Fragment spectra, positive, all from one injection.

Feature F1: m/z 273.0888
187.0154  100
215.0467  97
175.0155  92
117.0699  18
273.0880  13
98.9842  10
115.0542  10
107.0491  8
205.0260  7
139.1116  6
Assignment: Best ion formula, uncertain: C14H18KO3+. This ion alone may not settle the call. (p = 0.84). It comes off at 7.3 min.
Peaks: 98.9842 C2H4KO2+ | 107.0491 C7H7O+ | 115.0542 C9H7+ | 117.0699 C9H9+ | 139.1116 C9H15O+ | 175.0155 C8H8KO2+ | 187.0154 C9H8KO2+ | 205.0260 C9H10KO3+ | 215.0467 C11H12KO2+ | 273.0880 C14H18KO3+ (precursor)

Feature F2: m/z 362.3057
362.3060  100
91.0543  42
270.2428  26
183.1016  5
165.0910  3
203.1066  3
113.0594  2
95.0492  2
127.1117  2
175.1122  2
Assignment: Tentatively C[N+](C)(CCCCCCCCCCCCCC(=O)O)Cc1ccccc1 or a related isomer (C23H40NO2, [M]+). (p = 0.64). It comes off at 8.8 min.
Peaks: 91.0543 C7H7+ | 95.0492 C6H7O+ | 113.0594 C6H9O2+ | 127.1117 C8H15O+ | 165.0910 C10H13O2+ | 270.2428 C16H32NO2+ | 362.3060 C23H40NO2+ (precursor)
Ranked candidates for C23H40NO2 [M]+: C[N+](C)(CCCCCCCCCCCCCC(=O)O)Cc1ccccc1: 64% | Benzyl-(1-ethoxycarbonyl-undecyl)-dimethyl-ammonium, CCCCCCCCCCC(C(=O)OCC)[N+](C)(C)Cc1ccccc1: 4% | something else: 32%

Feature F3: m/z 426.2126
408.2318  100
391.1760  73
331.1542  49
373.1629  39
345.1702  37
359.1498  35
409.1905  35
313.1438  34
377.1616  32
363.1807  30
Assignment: Ion C21H32NO8+, likely [M+NH4]+ of C21H28O8; structure open. (p = 0.98). It comes off at 6.8 min.
Peaks: 313.1438 C19H21O4+ | 331.1542 C19H23O5+ | 345.1702 C20H25O5+ | 359.1498 C20H23O6+ | 363.1807 C20H27O6+ | 391.1760 C21H27O7+

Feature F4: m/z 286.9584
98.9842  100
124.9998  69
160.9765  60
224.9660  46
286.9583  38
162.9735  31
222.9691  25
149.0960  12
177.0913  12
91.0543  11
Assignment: Ion C6H13Cl3O4P+, likely [M+H]+ of C6H12Cl3O4P; structure open. The selected precursor is its M+2 isotope peak. (p = 0.79). It comes off at 7.4 min.

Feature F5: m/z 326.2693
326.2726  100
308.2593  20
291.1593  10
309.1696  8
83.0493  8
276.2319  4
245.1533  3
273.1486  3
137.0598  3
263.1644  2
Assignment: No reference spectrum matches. No confident formula. Precursor loses H2O to 308.2593. Small ions: 83.0493 C5H7O+. It comes off at 7.6 min.

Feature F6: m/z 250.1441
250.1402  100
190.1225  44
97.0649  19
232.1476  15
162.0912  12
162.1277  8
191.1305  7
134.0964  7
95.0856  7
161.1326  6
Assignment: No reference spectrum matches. No confident formula. Precursor loses C2H4O2 to 190.1225. Small ions: 162.1277 C11H16N+, 161.1326 C12H17+, 134.0964 C9H12N+, 97.0649 C6H9O+, 95.0856 C7H11+. It comes off at 7.1 min.

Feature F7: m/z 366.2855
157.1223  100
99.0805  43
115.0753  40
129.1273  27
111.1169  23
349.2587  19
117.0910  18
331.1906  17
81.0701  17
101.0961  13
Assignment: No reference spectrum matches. Ranked ion formulas (unconfirmed): C18H40NO6+ (69% of fragment height). Top candidate: [M+NH4]+ of C18H36O6. If C18H40NO6+: fragment formulas: 349.2587 C18H37O6+, 157.1223 C9H17O2+, 129.1273 C8H17O+, 117.0910 C6H13O2+, 115.0753 C6H11O2+, 111.1169 C8H15+, 101.0961 C6H13O+, 99.0805 C6H11O+, 81.0701 C6H9+. Precursor loses NH3 to 349.2587. It comes off at 8.4 min.

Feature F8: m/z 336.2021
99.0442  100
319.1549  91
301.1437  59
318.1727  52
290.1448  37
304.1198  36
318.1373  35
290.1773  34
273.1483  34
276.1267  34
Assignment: Best ion formula, uncertain: C15H30NO7+. This ion alone may not settle the call. It comes off at 6.3 min.

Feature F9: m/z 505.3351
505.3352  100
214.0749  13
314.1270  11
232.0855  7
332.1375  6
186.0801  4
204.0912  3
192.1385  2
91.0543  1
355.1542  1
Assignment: Ion formula C24H50NaO9+; adduct and structure open. This ion alone may not settle the call. It comes off at 7.9 min.

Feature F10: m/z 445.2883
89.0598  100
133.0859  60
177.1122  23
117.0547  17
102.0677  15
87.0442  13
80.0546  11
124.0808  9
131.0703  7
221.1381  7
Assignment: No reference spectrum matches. No confident formula. Small ions: 133.0859 C6H13O3+, 131.0703 C6H11O3+, 117.0547 C5H9O3+, 89.0598 C4H9O2+, 87.0442 C4H7O2+. Possible markers: 133.0859 (polyethylene glycol unit), 89.0598 (polyethylene glycol unit). It comes off at 5.3 min.

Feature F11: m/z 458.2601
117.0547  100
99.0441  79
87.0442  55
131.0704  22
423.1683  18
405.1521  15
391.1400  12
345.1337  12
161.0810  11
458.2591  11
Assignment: Ion C19H40NO11+, likely [M+NH4]+ of C19H36O11; structure open. Likely class: Carboxylic acids and derivatives. (p = 0.90). It comes off at 5.6 min.
Peaks: 87.0442 C4H7O2+ | 99.0441 C5H7O2+ | 117.0547 C5H9O3+ | 131.0704 C6H11O3+ | 161.0810 C7H13O4+ | 458.2591 C19H40NO11+ (precursor)
Ranked candidates for C19H36O11 [M+NH4]+: COC(=O)CCOCCOCCOCCOCCOCCOCCOCCC(=O)O: 22% | COC(=O)CCOCCOCCOCCOCCOCCOCCOCC(=O)OC: 14% | something else: 64%

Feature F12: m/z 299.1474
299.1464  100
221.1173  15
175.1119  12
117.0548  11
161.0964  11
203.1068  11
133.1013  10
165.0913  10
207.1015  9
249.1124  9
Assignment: Ion C13H24NaO6+, likely [M+Na]+ of C13H24O6; structure open. This ion alone may not settle the call. (p = 0.75). It comes off at 6.5 min.
Peaks: 117.0548 C5H9O3+ | 133.1013 C10H13+ | 161.0964 C11H13O+ | 165.0913 C10H13O2+ | 175.1119 C12H15O+ | 203.1068 C13H15O2+ | 207.1015 C12H15O3+ | 221.1173 C13H17O3+ | 299.1464 C13H24NaO6+ (precursor)

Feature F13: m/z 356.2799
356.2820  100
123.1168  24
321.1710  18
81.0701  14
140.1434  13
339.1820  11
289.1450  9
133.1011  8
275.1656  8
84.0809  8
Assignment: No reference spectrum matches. No confident formula. Small ions: 140.1434 C9H18N+, 133.1011 C10H13+, 123.1168 C9H15+, 84.0809 C5H10N+, 81.0701 C6H9+. Possible markers: 84.0809 (lysine or pipecolate immonium). It comes off at 7.7 min.

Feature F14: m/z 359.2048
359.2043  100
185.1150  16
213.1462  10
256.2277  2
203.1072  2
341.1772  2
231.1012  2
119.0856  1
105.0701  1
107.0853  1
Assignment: Ion C16H32NaO7+, likely [M+Na]+ of C16H32O7; structure open. This ion alone may not settle the call. (p = 0.82). It comes off at 6.6 min.
Peaks: 105.0701 C8H9+ | 107.0853 C8H11+ | 119.0856 C9H11+ | 185.1150 C8H18NaO3+ | 203.1072 C13H15O2+ | 213.1462 C10H22NaO3+ | 359.2043 C16H32NaO7+ (precursor)

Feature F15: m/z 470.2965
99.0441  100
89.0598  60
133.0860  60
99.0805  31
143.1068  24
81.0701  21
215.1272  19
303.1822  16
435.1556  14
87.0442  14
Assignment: Ion C21H44NO10+, likely [M+NH4]+ of C21H40O10; structure open. (p = 0.87). It comes off at 6.4 min.
Peaks: 81.0701 C6H9+ | 87.0442 C4H7O2+ | 89.0598 C4H9O2+ | 99.0441 C5H7O2+ | 99.0805 C6H11O+ | 133.0860 C6H13O3+ | 143.1068 C8H15O2+ | 215.1272 C11H19O4+

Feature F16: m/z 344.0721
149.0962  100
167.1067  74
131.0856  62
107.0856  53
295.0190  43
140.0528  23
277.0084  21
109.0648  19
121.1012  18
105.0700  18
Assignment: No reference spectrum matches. Ranked ion formulas (unconfirmed): C8H20NNaO10P+ (88% of fragment height). Small ions: 131.0856 C10H11+, 121.1012 C9H13+, 109.0648 C7H9O+, 107.0856 C8H11+, 105.0700 C8H9+. It comes off at 8.0 min.

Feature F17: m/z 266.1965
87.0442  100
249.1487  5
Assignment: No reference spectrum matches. Ranked ion formulas (unconfirmed): C12H28NO5+ (58% of fragment height). It comes off at 7.4 min.

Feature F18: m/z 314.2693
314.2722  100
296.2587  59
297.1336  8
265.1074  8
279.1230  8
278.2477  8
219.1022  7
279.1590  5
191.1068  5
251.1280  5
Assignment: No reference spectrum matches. Ranked ion formulas (unconfirmed): C18H36NO3+ (33% of fragment height). Top candidate: [M+H]+ of C18H35NO3. If C18H36NO3+: fragment formulas: 296.2587 C18H34NO2+, 278.2477 C18H32NO+. Precursor loses H2O to 296.2587, 2 H2O to 278.2477. It comes off at 6.8 min.

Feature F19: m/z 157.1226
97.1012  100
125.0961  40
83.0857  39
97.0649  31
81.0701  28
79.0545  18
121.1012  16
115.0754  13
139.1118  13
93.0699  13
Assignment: Ion formula C9H17O2+; adduct and structure open. A better scan would help confirm this. (p = 0.95). It comes off at 6.3 min.
Peaks: 79.0545 C6H7+ | 81.0701 C6H9+ | 83.0857 C6H11+ | 93.0699 C7H9+ | 97.0649 C6H9O+ | 97.1012 C7H13+ | 115.0754 C6H11O2+ | 121.1012 C9H13+ | 125.0961 C8H13O+ | 139.1118 C9H15O+

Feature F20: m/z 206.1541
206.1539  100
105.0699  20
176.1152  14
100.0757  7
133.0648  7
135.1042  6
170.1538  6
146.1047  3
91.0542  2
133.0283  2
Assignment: Ion C13H20NO+, likely [M+H]+ of C13H19NO; structure open. A better scan would help confirm this. (p = 0.84). It comes off at 8.4 min.
Peaks: 91.0542 C7H7+ | 100.0757 C5H10NO+ | 105.0699 C8H9+ | 133.0648 C9H9O+ | 135.1042 C9H13N+• | 206.1539 C13H20NO+ (precursor)
Ranked candidates for C13H19NO [M+H]+: Amfepramone, CCN(CC)C(C)C(=O)c1ccccc1: 29% | something else: 71%

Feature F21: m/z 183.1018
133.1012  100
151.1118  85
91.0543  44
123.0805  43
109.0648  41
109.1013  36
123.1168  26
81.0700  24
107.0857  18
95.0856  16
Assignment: Ion formula C10H15O3+; adduct and structure open. (p = 1.00). It comes off at 7.8 min.
Peaks: 81.0700 C6H9+ | 91.0543 C7H7+ | 95.0856 C7H11+ | 107.0857 C8H11+ | 109.0648 C7H9O+ | 109.1013 C8H13+ | 123.0805 C8H11O+

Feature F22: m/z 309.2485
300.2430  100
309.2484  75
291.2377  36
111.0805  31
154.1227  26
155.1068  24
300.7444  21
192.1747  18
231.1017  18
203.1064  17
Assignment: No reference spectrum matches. No confident formula. Precursor loses H2O to 291.2377. It comes off at 6.6 min.

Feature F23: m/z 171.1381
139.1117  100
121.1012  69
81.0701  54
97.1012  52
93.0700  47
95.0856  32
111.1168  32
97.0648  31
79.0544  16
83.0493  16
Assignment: A weak lead: FA 9:1 methyl ester, C10H18O2, [M+H]+. (p = 0.54). It comes off at 7.6 min.
Peaks: 79.0544 C6H7+ | 81.0701 C6H9+ | 83.0493 C5H7O+ | 93.0700 C7H9+ | 95.0856 C7H11+ | 97.0648 C6H9O+ | 97.1012 C7H13+ | 111.1168 C8H15+ | 121.1012 C9H13+ | 139.1117 C9H15O+

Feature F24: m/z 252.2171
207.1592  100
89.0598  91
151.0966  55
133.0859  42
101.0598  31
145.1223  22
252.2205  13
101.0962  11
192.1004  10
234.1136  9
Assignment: Ion C12H30NO4+, likely [M+NH4]+ of C12H26O4; structure open. (p = 0.88). It comes off at 5.3 min.
Peaks: 89.0598 C4H9O2+ | 101.0598 C5H9O2+ | 101.0962 C6H13O+ | 133.0859 C6H13O3+ | 151.0966 C6H15O4+ | 207.1592 C10H23O4+

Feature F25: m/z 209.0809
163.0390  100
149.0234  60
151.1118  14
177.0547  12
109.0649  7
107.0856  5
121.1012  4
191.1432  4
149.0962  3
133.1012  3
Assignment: [M+H]+ of C11H12O4; best candidate, uncertain: 2-O-ethyl 1-O-methyl benzene-1,2-dicarboxylate, CCOC(=O)c1ccccc1C(=O)OC. (p = 0.66). It comes off at 8.0 min.
Peaks: 107.0856 C8H11+ | 109.0649 C7H9O+ | 149.0234 C8H5O3+ | 163.0390 C9H7O3+ | 177.0547 C10H9O3+
Ranked candidates for C11H12O4 [M+H]+: 2-O-ethyl 1-O-methyl benzene-1,2-dicarboxylate, CCOC(=O)c1ccccc1C(=O)OC: 66% | CCOC1C(=C=O)C=CC=C1C(=O)OC: 4% | something else: 30%

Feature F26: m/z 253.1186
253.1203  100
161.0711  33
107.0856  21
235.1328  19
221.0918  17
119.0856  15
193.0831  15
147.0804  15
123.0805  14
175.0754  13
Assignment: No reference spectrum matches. No confident formula. Precursor loses CH4O to 221.0918. Small ions: 123.0805 C8H11O+, 119.0856 C9H11+, 107.0856 C8H11+. It comes off at 5.7 min.

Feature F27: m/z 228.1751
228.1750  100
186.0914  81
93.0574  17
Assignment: Best ion formula, uncertain: C16H22N+. A better scan would help confirm this. It comes off at 6.8 min.

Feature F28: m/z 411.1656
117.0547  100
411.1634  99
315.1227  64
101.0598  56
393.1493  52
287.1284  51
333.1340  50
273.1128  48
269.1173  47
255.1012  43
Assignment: Ion C20H27O9+, likely [M+H]+ of C20H26O9; structure open. (p = 0.83). It comes off at 6.0 min.
Peaks: 101.0598 C5H9O2+ | 117.0547 C5H9O3+ | 269.1173 C17H17O3+ | 273.1128 C16H17O4+ | 287.1284 C17H19O4+ | 315.1227 C18H19O5+ | 333.1340 C18H21O6+ | 411.1634 C20H27O9+ (precursor)
Ranked candidates for C20H26O9 [M+H]+: COC(=O)C(C)C1OC(=O)C=C2C1C(O)C1OC(=O)C3(C)CC(O)C(O)C2(C)C13 (in silico): 12% | CC1COC2C(O)C34C5OC(=O)C3(OC3OC(=O)CC34C(C(C)(C)C)C5O)C12O: 5% | COC(=O)C(C)C1OC(=O)CC2C1C(O)C1OC(=O)C3(C)C(O)C4OC4C2(C)C13 (in silico): 3% | something else: 80%

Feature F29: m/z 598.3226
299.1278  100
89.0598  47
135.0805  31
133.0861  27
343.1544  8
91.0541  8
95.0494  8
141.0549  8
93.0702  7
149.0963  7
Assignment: Best ion formula, uncertain: C30H48NO11+. (p = 0.54). It comes off at 8.8 min.
Peaks: 89.0598 C4H9O2+ | 91.0541 C7H7+ | 93.0702 C7H9+ | 95.0494 C6H7O+ | 133.0861 C6H13O3+ | 135.0805 C9H11O+ | 141.0549 C7H9O3+ | 149.0963 C10H13O+ | 299.1278 C18H19O4+

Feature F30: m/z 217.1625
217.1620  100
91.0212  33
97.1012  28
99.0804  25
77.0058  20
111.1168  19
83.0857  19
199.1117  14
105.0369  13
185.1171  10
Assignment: Ion C12H25OS+, likely [M+H]+ of C12H24OS; structure open. A better scan would help confirm this. (p = 0.85). It comes off at 8.6 min.
Peaks: 77.0058 C2H5OS+ | 83.0857 C6H11+ | 91.0212 C3H7OS+ | 97.1012 C7H13+ | 99.0804 C6H11O+ | 105.0369 C4H9OS+ | 111.1168 C8H15+ | 217.1620 C12H25OS+ (precursor)

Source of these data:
Source given for the study: environmental samples
Acquired on: Q Exactive
Preparation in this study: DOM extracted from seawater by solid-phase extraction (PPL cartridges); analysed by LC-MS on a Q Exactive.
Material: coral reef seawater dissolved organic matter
Extract: solid-phase extraction (PPL)
Setting: coral reef
Method: Q Exactive LC-MS
Dataset: DOM - Curacao Coral Reef
